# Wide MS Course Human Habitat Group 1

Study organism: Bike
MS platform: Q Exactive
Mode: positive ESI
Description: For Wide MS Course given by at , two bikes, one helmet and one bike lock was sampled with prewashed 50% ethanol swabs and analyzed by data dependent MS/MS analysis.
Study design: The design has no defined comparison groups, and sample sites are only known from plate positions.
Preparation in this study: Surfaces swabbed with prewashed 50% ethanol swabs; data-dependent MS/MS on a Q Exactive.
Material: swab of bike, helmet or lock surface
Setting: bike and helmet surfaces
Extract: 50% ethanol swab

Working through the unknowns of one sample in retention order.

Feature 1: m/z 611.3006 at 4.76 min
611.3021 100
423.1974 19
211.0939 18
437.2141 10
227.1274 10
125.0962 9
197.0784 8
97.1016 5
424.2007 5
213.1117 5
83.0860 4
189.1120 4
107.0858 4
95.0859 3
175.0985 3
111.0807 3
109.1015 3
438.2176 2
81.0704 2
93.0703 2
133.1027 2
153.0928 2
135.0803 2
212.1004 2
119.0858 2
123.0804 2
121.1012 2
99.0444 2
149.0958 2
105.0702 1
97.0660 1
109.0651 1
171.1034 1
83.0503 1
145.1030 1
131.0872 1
Ion formula probably C29H48NaO12+.
Peak formulas, by exact mass: m/z 81.0704 C6H9+ | m/z 83.0860 C6H11+ | m/z 93.0703 C7H9+ | m/z 95.0859 C7H11+ | m/z 97.1016 C7H13+ | m/z 99.0444 C5H7O2+ | m/z 105.0702 C8H9+ | m/z 107.0858 C8H11+ | m/z 109.0651 C7H9O+ | m/z 109.1015 C8H13+ | m/z 111.0807 C7H11O+ | m/z 119.0858 C9H11+ | m/z 121.1012 C9H13+ | m/z 123.0804 C8H11O+ | m/z 125.0962 C8H13O+ | m/z 135.0803 C9H11O+ | m/z 149.0958 C10H13O+ | m/z 189.1120 C9H17O4+ | m/z 197.0784 C8H14NaO4+ | m/z 211.0939 C9H16NaO4+ | m/z 213.1117 C11H17O4+ | m/z 227.1274 C12H19O4+ | m/z 423.1974 C20H32NaO8+ loss of C9H16O4 | m/z 437.2141 C21H34NaO8+ loss of C8H14O4 | m/z 611.3021 C29H48NaO12+ precursor

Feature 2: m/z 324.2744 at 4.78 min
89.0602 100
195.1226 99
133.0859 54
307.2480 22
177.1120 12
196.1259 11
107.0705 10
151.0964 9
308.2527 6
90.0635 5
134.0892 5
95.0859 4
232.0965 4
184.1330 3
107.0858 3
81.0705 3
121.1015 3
[M+NH4]+ of C16H34O5; best candidate, uncertain: CCCCCCCCOCCOCCOCCOCCO. Class: Organooxygen compounds.
Peak formulas, by exact mass: m/z 89.0602 C4H9O2+ | m/z 95.0859 C7H11+ | m/z 107.0705 C4H11O3+ | m/z 133.0859 C6H13O3+ loss of C10H25NO2 | m/z 151.0964 C6H15O4+ loss of C10H23NO | m/z 177.1120 C8H17O4+ loss of C8H21NO | m/z 195.1226 C8H19O5+ loss of C8H19N | m/z 307.2480 C16H35O5+ loss of NH3
Ranked candidates for C16H34O5 [M+NH4]+: CCCCCCCCOCCOCCOCCOCCO, p=0.63 | not listed, p=0.37

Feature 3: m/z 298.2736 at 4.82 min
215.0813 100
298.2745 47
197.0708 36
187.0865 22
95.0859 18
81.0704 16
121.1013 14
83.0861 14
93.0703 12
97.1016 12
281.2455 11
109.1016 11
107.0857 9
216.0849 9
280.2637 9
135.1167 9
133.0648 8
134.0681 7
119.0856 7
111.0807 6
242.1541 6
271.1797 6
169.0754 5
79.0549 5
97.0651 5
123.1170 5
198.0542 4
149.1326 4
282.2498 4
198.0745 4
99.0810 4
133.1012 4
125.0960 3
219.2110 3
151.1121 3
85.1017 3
Likely formula C18H32O2 ([M+NH4]+, ion C18H36NO2+). Much of the strong signal is not assigned to this ion.

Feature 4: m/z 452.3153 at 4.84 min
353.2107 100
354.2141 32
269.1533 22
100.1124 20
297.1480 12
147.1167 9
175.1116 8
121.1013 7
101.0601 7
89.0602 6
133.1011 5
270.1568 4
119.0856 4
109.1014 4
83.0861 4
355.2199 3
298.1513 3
Small ions: 147.1167 C11H15+, 133.1011 C10H13+, 121.1013 C9H13+, 101.0601 C5H9O2+, 100.1124 C6H14N+, 89.0602 C4H9O2+.

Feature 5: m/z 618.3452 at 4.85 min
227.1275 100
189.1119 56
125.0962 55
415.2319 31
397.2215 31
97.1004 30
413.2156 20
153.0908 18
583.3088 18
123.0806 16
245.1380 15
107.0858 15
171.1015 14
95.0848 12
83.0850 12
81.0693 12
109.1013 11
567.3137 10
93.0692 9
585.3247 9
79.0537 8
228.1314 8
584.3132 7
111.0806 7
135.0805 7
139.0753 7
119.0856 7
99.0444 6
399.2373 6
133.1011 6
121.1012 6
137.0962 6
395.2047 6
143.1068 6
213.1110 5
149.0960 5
Mass differences fit H2O + NH3 to 583.3088. Small ions: 171.1015 C9H15O3+, 149.0960 C10H13O+, 143.1068 C8H15O2+, 137.0962 C9H13O+, 135.0805 C9H11O+, 133.1011 C10H13+, 125.0962 C8H13O+, 123.0806 C8H11O+, 121.1012 C9H13+, 119.0856 C9H11+, 111.0806 C7H11O+, 109.1013 C8H13+, 107.0858 C8H11+, 99.0444 C5H7O2+, 97.1004 C7H13+, 95.0848 C7H11+, 93.0692 C7H9+, 83.0850 C6H11+, 81.0693 C6H9+, 79.0537 C6H7+. Tentative formulas, best first: C30H52NO12+ (score 0.14, explains 100%).

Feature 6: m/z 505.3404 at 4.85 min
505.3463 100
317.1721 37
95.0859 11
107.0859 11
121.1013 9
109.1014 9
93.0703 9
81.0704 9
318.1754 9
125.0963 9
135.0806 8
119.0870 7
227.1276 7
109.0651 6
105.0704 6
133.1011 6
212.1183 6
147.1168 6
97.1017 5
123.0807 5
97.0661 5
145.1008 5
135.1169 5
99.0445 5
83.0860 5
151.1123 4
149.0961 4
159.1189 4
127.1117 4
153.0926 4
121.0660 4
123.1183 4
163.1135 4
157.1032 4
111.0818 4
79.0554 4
Small ions: 151.1123 C10H15O+, 149.0961 C10H13O+, 147.1168 C11H15+, 145.1008 C11H13+, 135.1169 C10H15+, 135.0806 C9H11O+, 133.1011 C10H13+, 127.1117 C8H15O+, 125.0963 C8H13O+, 123.0807 C8H11O+, 121.1013 C9H13+, 109.1014 C8H13+, 109.0651 C7H9O+, 107.0859 C8H11+, 105.0704 C8H9+, 99.0445 C5H7O2+, 97.1017 C7H13+, 95.0859 C7H11+, 93.0703 C7H9+, 83.0860 C6H11+, 81.0704 C6H9+.

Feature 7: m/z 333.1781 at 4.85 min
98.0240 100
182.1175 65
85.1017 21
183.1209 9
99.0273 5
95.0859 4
Small ions: 98.0240 C4H4NO2+, 85.1017 C6H13+.

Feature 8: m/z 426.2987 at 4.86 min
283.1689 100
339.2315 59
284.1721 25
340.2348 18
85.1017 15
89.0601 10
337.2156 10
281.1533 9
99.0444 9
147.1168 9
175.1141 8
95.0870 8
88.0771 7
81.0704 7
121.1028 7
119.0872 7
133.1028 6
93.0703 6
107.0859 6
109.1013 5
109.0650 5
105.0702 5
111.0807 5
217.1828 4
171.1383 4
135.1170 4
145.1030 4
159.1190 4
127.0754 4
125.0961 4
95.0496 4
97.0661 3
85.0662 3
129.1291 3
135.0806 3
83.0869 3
Composition C27H40NO3+; not identified further. Class: Benzene and substituted derivatives. This scan alone may not settle the call.
Peak formulas, by exact mass: m/z 81.0704 C6H9+ | m/z 85.1017 C6H13+ | m/z 93.0703 C7H9+ | m/z 99.0444 C5H7O2+ | m/z 105.0702 C8H9+ | m/z 107.0859 C8H11+ | m/z 109.0650 C7H9O+ | m/z 109.1013 C8H13+ | m/z 111.0807 C7H11O+ | m/z 135.1170 C10H15+ | m/z 147.1168 C11H15+ | m/z 171.1383 C10H19O2+ | m/z 281.1533 C19H21O2+ loss of C8H19NO | m/z 283.1689 C19H23O2+ loss of C8H17NO | m/z 337.2156 C23H29O2+ loss of C4H11NO | m/z 339.2315 C23H31O2+ loss of C4H9NO
